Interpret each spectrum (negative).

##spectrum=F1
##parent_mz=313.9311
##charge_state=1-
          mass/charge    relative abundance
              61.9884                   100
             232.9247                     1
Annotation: Reads as inorganic or metal-containing ion. Confidence 0.80. Retention time: 9.7 min. Collision energy 77.

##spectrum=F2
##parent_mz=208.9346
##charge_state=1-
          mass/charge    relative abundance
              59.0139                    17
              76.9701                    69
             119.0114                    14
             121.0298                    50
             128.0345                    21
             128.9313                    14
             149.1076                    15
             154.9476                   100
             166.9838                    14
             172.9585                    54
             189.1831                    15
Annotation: Reads as inorganic or metal-containing ion. This scan alone may not settle the call. Confidence 0.78. Retention time: 9.7 min. Collision energy 77.

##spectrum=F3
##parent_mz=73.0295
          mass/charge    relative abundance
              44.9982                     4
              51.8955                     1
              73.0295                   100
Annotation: Composition C3H5O2-; not identified further. May be an in-source fragment. Confidence 1.00. Retention time: 9.7 min. Collision energy 77.
Fragment ions: m/z 44.9982 CHO2- (loss of C2H4); m/z 73.0295 C3H5O2- precursor

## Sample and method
Species: Mus musculus
Acquired on: Thermo orbitrap exploris 240
Material: differentiated brown adipocytes
Genotype: MBC knockout
Treatment: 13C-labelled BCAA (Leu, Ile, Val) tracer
Time: 24 h
This injection: Cell; chromatography: HILIC; ACQUITY UPLC BEH Amide (100 × 2.1mm, 1.7um)
Project: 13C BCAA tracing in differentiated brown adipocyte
